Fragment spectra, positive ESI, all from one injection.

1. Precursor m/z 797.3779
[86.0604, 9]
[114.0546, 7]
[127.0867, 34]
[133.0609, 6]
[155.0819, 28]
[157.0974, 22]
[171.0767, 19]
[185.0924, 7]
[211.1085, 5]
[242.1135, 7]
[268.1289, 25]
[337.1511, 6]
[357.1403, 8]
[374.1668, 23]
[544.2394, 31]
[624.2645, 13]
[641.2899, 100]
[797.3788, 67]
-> Best ion formula, uncertain: C33H53N10O13+. Retention time: 0.9 min.
Peak formulas, by exact mass: 797.3788 C33H53N10O13+ precursor; 268.1289 C12H18N3O4+; 242.1135 C10H16N3O4+; 211.1085 C10H15N2O3+; 185.0924 C8H13N2O3+; 171.0767 C7H11N2O3+; 157.0974 C7H13N2O2+; 155.0819 C7H11N2O2+; 133.0609 C4H9N2O3+; 127.0867 C6H11N2O+; 114.0546 C5H8NO2+; 86.0604 C4H8NO+
Structure candidates for C33H52N10O13 [M+H]+, most likely first: CC(C)C(N)C(=O)NCC(=O)N1CCCC1C(=O)N1CC(O)CC1C(=O)NCC(=O)N1CCCC1C(=O)NC(CO)C(=O)NCC(=O)NC(CC(N)=O)C(=O)O (in silico), p=0.13; other, p=0.87

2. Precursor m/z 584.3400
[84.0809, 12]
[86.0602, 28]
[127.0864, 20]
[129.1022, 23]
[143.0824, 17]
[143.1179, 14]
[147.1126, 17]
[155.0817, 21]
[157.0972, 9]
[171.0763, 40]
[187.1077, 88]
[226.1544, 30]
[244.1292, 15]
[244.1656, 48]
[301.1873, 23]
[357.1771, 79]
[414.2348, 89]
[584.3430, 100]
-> Low-mass fragments fit 171.0763 C7H11N2O3+, 157.0972 C7H13N2O2+, 155.0817 C7H11N2O2+, 147.1126 C6H15N2O2+, 143.1179 C7H15N2O+, 129.1022 C6H13N2O+, 127.0864 C6H11N2O+, 86.0602 C4H8NO+, 84.0809 C5H10N+. No confident formula. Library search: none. Retention time: 0.9 min.

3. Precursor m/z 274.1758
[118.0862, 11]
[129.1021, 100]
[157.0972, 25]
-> Tentatively Gly-Val-Val, CC(C)C(NC(=O)C(NC(=O)CN)C(C)C)C(=O)O or a related isomer (C12H23N3O4, [M+H]+). Retention time: 0.9 min.
Peak formulas, by exact mass: 157.0972 C7H13N2O2+; 129.1021 C6H13N2O+; 118.0862 C5H12NO2+
Structure candidates for C12H23N3O4 [M+H]+, most likely first: Gly-Val-Val, CC(C)C(NC(=O)C(NC(=O)CN)C(C)C)C(=O)O, p=0.63; other, p=0.37

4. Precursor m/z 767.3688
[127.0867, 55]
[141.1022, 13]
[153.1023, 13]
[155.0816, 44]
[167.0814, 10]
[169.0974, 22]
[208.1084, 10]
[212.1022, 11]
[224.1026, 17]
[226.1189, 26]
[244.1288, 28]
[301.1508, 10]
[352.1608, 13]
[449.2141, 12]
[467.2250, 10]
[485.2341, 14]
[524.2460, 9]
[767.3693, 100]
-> C32H51N10O12+; most likely C32H50N10O12 as [M+H]+. No structure assigned. Retention time: 1.1 min.
Peak formulas, by exact mass: 767.3693 C32H51N10O12+ precursor; 244.1288 C10H18N3O4+; 226.1189 C10H16N3O3+; 224.1026 C10H14N3O3+; 212.1022 C9H14N3O3+; 208.1084 C10H14N3O2+; 169.0974 C8H13N2O2+; 167.0814 C8H11N2O2+; 155.0816 C7H11N2O2+; 153.1023 C8H13N2O+; 141.1022 C7H13N2O+; 127.0867 C6H11N2O+
Structure candidates for C32H50N10O12 [M+H]+, most likely first: CC(NC(=O)C1CCCN1C(=O)CN)C(=O)NCC(=O)N1CCCC1C(=O)NC(CO)C(=O)NCC(=O)N1CCCC1C(=O)NC(C)C(=O)NCC(=O)O (in silico), p=0.12; other, p=0.88

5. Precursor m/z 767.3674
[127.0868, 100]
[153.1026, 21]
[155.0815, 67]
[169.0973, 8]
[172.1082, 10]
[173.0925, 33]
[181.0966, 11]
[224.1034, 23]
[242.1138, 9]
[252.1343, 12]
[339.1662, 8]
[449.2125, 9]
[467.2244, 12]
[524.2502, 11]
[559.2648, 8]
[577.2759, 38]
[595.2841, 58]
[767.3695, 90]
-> Best ion formula, uncertain: C32H51N10O12+. A better scan would help confirm this. Retention time: 1.0 min.
Peak formulas, by exact mass: 767.3695 C32H51N10O12+ precursor; 252.1343 C12H18N3O3+; 242.1138 C10H16N3O4+; 224.1034 C10H14N3O3+; 181.0966 C9H13N2O2+; 173.0925 C7H13N2O3+; 172.1082 C7H14N3O2+; 169.0973 C8H13N2O2+; 155.0815 C7H11N2O2+; 153.1026 C8H13N2O+; 127.0868 C6H11N2O+

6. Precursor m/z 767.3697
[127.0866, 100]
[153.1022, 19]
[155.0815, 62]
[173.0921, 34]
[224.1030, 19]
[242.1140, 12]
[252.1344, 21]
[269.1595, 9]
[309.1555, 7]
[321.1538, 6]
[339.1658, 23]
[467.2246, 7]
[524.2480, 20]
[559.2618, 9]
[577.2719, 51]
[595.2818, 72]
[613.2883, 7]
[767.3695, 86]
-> Best ion formula, uncertain: C32H51N10O12+. A better scan would help confirm this. Retention time: 0.9 min.
Peak formulas, by exact mass: 767.3695 C32H51N10O12+ precursor; 269.1595 C11H25O7+; 252.1344 C12H18N3O3+; 224.1030 C10H14N3O3+; 173.0921 C7H13N2O3+; 155.0815 C7H11N2O2+; 153.1022 C8H13N2O+; 127.0866 C6H11N2O+

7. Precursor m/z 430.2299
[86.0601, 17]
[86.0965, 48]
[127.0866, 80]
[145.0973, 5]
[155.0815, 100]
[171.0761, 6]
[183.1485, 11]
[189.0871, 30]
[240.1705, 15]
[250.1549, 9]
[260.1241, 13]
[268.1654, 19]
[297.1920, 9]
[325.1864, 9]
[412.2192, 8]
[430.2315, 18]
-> C18H32N5O7+; most likely C18H31N5O7 as [M+H]+. No structure assigned. Likely class: Polypeptides. Retention time: 0.9 min.
Peak formulas, by exact mass: 430.2315 C18H32N5O7+ precursor; 412.2192 C18H30N5O6+; 325.1864 C15H25N4O4+; 268.1654 C13H22N3O3+; 260.1241 C10H18N3O5+; 250.1549 C13H20N3O2+; 240.1705 C12H22N3O2+; 189.0871 C7H13N2O4+; 183.1485 C10H19N2O+; 171.0761 C7H11N2O3+; 155.0815 C7H11N2O2+; 145.0973 C6H13N2O2+; 127.0866 C6H11N2O+; 86.0965 C5H12N+; 86.0601 C4H8NO+
Structure candidates for C18H31N5O7 [M+H]+, most likely first: CC(C)CC(NC(=O)C1CCCN1C(=O)CN)C(=O)NCC(=O)NC(CO)C(=O)O, p=0.07; CCC(C)C(NC(=O)C1CCCN1C(=O)CN)C(=O)NCC(=O)NC(CO)C(=O)O, p=0.04; other, p=0.89

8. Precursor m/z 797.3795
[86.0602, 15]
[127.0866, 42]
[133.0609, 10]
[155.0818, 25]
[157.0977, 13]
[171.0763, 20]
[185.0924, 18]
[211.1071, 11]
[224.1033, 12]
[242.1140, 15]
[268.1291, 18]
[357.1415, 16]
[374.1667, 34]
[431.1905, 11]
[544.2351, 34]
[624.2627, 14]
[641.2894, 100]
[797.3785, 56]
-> Best ion formula, uncertain: C33H53N10O13+. Retention time: 1.0 min.
Peak formulas, by exact mass: 797.3785 C33H53N10O13+ precursor; 268.1291 C12H18N3O4+; 224.1033 C10H14N3O3+; 211.1071 C10H15N2O3+; 185.0924 C8H13N2O3+; 171.0763 C7H11N2O3+; 157.0977 C7H13N2O2+; 155.0818 C7H11N2O2+; 133.0609 C4H9N2O3+; 127.0866 C6H11N2O+; 86.0602 C4H8NO+
Structure candidates for C33H52N10O13 [M+H]+, most likely first: CC(C)C(N)C(=O)NCC(=O)N1CCCC1C(=O)N1CC(O)CC1C(=O)NCC(=O)N1CCCC1C(=O)NC(CO)C(=O)NCC(=O)NC(CC(N)=O)C(=O)O (in silico), p=0.13; other, p=0.87

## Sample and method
Acquired on: Q Exactive
Study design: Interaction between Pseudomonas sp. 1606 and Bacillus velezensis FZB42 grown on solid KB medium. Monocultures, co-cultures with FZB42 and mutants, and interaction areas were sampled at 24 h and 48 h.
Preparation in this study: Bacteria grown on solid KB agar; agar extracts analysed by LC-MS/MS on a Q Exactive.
This injection: run type: medium control; medium: KB agar
Project: Pseud Bac interaction
Keywords: Bacterial interactions
